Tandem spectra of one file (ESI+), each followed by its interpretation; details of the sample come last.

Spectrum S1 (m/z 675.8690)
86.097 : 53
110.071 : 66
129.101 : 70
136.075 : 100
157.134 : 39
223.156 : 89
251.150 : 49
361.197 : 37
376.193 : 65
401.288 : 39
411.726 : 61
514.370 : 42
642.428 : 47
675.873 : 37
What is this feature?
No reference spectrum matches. No confident formula. By mass alone: 157.134 C8H17N2O+, 110.071 C5H8N3+, 86.097 C5H12N+. Commonly read as 110.071 (histidine immonium), 86.097 (leucine or isoleucine immonium), though other structures fit. RT = 5.0 min

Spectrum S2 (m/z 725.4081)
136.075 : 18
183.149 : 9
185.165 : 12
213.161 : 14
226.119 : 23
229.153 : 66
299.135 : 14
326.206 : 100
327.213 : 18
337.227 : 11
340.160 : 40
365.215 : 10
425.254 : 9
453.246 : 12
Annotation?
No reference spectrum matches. No confident formula. RT = 5.1 min

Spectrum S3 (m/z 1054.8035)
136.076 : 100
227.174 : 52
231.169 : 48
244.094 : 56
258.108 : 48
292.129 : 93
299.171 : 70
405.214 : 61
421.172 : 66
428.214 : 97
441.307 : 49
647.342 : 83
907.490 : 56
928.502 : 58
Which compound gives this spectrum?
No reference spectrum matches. No confident formula. By mass alone: 136.076 C8H10NO+. Commonly read as 136.076 (tyrosine immonium), though other structures fit. RT = 5.1 min

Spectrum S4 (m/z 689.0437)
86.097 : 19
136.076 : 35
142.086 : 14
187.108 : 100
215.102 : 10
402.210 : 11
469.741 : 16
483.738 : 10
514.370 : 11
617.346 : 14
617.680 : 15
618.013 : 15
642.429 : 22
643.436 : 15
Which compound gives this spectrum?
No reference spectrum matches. No confident formula. By mass alone: 142.086 C7H12NO2+, 136.076 C8H10NO+. Commonly read as 136.076 (tyrosine immonium), though other structures fit. RT = 5.3 min

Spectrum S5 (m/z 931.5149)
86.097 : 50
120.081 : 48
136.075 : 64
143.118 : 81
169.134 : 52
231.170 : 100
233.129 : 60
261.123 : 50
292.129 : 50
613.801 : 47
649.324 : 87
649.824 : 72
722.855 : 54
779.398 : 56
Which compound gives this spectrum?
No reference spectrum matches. No confident formula. By mass alone: 169.134 C9H17N2O+, 143.118 C7H15N2O+, 136.075 C8H10NO+, 120.081 C8H10N+. Commonly read as 136.075 (tyrosine immonium), 120.081 (phenylalanine immonium), though other structures fit. RT = 5.3 min

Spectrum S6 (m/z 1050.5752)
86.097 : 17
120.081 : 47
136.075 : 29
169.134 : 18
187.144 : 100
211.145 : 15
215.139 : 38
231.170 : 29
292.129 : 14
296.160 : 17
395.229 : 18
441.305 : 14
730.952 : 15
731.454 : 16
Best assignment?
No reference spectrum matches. No confident formula. By mass alone: 169.134 C9H17N2O+, 120.081 C8H10N+, 86.097 C5H12N+. Commonly read as 120.081 (phenylalanine immonium), 86.097 (leucine or isoleucine immonium), though other structures fit. RT = 5.4 min

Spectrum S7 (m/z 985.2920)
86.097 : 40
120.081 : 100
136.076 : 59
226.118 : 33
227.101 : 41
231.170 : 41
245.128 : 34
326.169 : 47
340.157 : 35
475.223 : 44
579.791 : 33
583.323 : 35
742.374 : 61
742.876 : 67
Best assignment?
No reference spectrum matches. No confident formula. By mass alone: 136.076 C8H10NO+, 120.081 C8H10N+, 86.097 C5H12N+. Commonly read as 136.076 (tyrosine immonium), 120.081 (phenylalanine immonium), 86.097 (leucine or isoleucine immonium), though other structures fit. RT = 5.5 min

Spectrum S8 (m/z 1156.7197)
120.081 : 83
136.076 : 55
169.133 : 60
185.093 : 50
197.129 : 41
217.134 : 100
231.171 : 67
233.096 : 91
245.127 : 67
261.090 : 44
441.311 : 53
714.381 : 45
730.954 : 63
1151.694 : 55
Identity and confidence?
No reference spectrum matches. No confident formula. By mass alone: 136.076 C8H10NO+, 120.081 C8H10N+. Commonly read as 136.076 (tyrosine immonium), 120.081 (phenylalanine immonium), though other structures fit. RT = 5.6 min

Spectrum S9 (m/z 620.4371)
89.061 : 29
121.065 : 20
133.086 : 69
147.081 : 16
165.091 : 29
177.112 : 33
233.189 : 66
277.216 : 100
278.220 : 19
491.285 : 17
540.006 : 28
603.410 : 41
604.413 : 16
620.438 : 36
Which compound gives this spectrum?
Tentatively CCCCCCCCc1ccc(OCCOCCOCCOCCOCCOCCOCCOCCOCCO)cc1 or a related isomer (C32H58O10, [M+NH4]+). Estimated probability 0.52. RT = 7.2 min.
Possible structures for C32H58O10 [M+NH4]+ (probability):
Igepal CA, CC(C)(C)CC(C)(C)c1ccc(OCCOCCOCCOCCOCCOCCOCCOCCOCCO)cc1: 0.30
CCCCCCCCc1ccc(OCCOCCOCCOCCOCCOCCOCCOCCOCCO)cc1: 0.14
none of these: 0.56
Assigned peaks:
m/z 89.061 C4H9O2+
m/z 121.065 C8H9O+
m/z 133.086 C6H13O3+
m/z 147.081 C10H11O+
m/z 165.091 C10H13O2+
m/z 177.112 C8H17O4+
m/z 233.189 C16H25O+
m/z 277.216 C18H29O2+
m/z 491.285 C24H43O10+
m/z 603.410 C32H59O10+ (NH3 lost)
m/z 620.438 C32H62NO10+ (precursor)

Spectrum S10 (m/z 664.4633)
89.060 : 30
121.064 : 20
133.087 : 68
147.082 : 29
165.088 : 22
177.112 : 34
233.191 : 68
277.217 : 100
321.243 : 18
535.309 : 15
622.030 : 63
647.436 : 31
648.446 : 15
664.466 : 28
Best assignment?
Tentatively Oxtoxynol-10, CC(C)(C)CC(C)(C)c1ccc(OCCOCCOCCOCCOCCOCCOCCOCCOCCOCCO)cc1 or a related isomer (C34H62O11, [M+NH4]+). Estimated probability 0.51. RT = 7.3 min.
Possible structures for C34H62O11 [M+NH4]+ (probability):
Oxtoxynol-10, CC(C)(C)CC(C)(C)c1ccc(OCCOCCOCCOCCOCCOCCOCCOCCOCCOCCO)cc1: 0.29
CCCCCCCCc1ccc(OCCOCCOCCOCCOCCOCCOCCOCCOCCOCCO)cc1: 0.10
CCCCCC(C)(C)c1ccc(OCCOCCOCCOCCOCCOCCOCCOCCOCCOCCO)cc1: 0.05
none of these: 0.56
Assigned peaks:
m/z 89.060 C4H9O2+
m/z 121.064 C8H9O+
m/z 177.112 C8H17O4+
m/z 277.217 C18H29O2+
m/z 321.243 C20H33O3+
m/z 535.309 C26H47O11+
m/z 647.436 C34H63O11+ (NH3 lost)
m/z 664.466 C34H66NO11+ (precursor)

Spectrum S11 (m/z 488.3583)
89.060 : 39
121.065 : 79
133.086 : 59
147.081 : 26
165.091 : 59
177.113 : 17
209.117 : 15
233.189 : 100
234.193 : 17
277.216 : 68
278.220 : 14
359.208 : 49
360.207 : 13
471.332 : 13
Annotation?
Likely CC(C)(C)CC(C)(C)c1ccc(OCCOCCOCCOCCOCCOCCO)cc1 (C26H46O7, [M+NH4]+). Class: Benzene and substituted derivatives. Estimated probability 0.70. RT = 7.3 min.
Possible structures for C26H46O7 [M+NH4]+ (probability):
CC(C)(C)CC(C)(C)c1ccc(OCCOCCOCCOCCOCCOCCO)cc1: 0.70
none of these: 0.30
Assigned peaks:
m/z 121.065 C8H9O+
m/z 147.081 C10H11O+
m/z 165.091 C10H13O2+
m/z 209.117 C12H17O3+
m/z 233.189 C16H25O+ (piece *CCOc1ccc(C(C)(C)CC(C)(C)C)cc1)
m/z 359.208 C18H31O7+ (piece *c1ccc(OCCOCCOCCOCCOCCOCCO)cc1)
m/z 471.332 C26H47O7+ (NH3 lost)

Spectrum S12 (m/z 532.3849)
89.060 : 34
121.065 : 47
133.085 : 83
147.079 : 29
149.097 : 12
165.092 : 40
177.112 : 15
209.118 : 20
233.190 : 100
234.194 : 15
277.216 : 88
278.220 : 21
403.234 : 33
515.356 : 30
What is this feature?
Likely CC(C)(C)CC(C)(C)c1ccc(OCCOCCOCCOCCOCCOCCOCCO)cc1 (C28H50O8, [M+NH4]+). Estimated probability 0.76. RT = 7.3 min.
Possible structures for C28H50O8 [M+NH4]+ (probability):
CC(C)(C)CC(C)(C)c1ccc(OCCOCCOCCOCCOCCOCCOCCO)cc1: 0.76
none of these: 0.24
Assigned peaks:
m/z 121.065 C8H9O+
m/z 209.118 C12H17O3+
m/z 233.190 C16H25O+ (piece *CCOc1ccc(C(C)(C)CC(C)(C)C)cc1)
m/z 277.216 C18H29O2+ (piece *CCOCCOc1ccc(C(C)(C)CC(C)(C)C)cc1)
m/z 403.234 C20H35O8+ (piece *c1ccc(OCCOCCOCCOCCOCCOCCOCCO)cc1)
m/z 515.356 C28H51O8+ (NH3 lost)

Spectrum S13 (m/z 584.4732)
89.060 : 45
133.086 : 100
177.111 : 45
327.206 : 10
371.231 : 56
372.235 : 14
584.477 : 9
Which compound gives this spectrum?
Tentatively CCCCCCCCCCCCCCOCCOCCOCCOCCOCCOCCOCCOCCO or a related isomer (C30H62O9, [M+NH4]+). Class: Organooxygen compounds. A better scan would help confirm this. Estimated probability 0.59. RT = 8.5 min.
Possible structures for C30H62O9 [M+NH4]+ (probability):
CCCCCCCCCCCCCCOCCOCCOCCOCCOCCOCCOCCOCCO: 0.59
none of these: 0.41
Assigned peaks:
m/z 89.060 C4H9O2+
m/z 133.086 C6H13O3+
m/z 584.477 C30H66NO9+ (precursor)

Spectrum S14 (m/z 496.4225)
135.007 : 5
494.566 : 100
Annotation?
Best ion formula, uncertain: C26H58NO7+. A better scan would help confirm this. Some main peaks are unassigned, so the spectrum may be mixed. RT = 8.6 min

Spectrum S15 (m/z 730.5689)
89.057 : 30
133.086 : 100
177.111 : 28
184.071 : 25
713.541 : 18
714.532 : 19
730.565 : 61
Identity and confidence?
C37H80NO12+; most likely C37H76O12 as [M+NH4]+. No structure assigned. A better scan would help confirm this. Estimated probability 0.74. RT = 8.9 min.
Possible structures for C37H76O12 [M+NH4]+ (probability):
CCCCCCCCCCCCCCCOCCOCCOCCOCCOCCOCCOCCOCCOCCOCCOCCO: 0.35
none of these: 0.65
Assigned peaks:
m/z 133.086 C6H13O3+
m/z 713.541 C37H77O12+ (NH3 lost)
m/z 730.565 C37H80NO12+ (precursor)

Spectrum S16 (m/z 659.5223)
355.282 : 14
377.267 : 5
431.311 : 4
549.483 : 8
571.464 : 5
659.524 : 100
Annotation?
Best ion formula, uncertain: C39H72NaO6+. RT = 10.8 min.
Assigned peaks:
m/z 355.282 C19H40NaO4+
m/z 431.311 C25H44NaO4+
m/z 549.483 C33H66NaO4+
m/z 659.524 C39H72NaO6+ (precursor)

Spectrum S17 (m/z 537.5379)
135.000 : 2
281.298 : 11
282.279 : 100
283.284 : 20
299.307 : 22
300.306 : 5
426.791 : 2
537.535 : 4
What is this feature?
Tentatively N-[2-(hexadecanoylamino)ethyl]hexadecanamide, CCCCCCCCCCCCCCCC(=O)NCCNC(=O)CCCCCCCCCCCCCCC or a related isomer (C34H68N2O2, [M+H]+). Estimated probability 0.68. RT = 12.0 min.
Possible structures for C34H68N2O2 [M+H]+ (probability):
N-[2-(hexadecanoylamino)ethyl]hexadecanamide, CCCCCCCCCCCCCCCC(=O)NCCNC(=O)CCCCCCCCCCCCCCC: 0.68
none of these: 0.32
Assigned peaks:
m/z 282.279 C18H36NO+
m/z 299.307 C18H39N2O+
m/z 537.535 C34H69N2O2+ (precursor)

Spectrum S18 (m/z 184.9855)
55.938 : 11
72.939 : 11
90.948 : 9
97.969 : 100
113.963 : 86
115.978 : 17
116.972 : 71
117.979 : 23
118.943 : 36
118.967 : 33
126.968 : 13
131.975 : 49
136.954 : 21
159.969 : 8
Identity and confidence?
Reads as inorganic or metal-containing ion. Estimated probability 0.80. RT = 13.3 min

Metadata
Source given for the study: food metagenome
Acquired on: maXis
Preparation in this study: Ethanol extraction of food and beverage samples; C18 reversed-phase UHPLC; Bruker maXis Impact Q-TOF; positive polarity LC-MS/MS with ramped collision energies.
Extract: ethanol
Material: food and beverage
Method: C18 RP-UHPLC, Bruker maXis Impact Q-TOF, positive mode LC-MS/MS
Study: Global Foodomics dataset 3500
MassIVE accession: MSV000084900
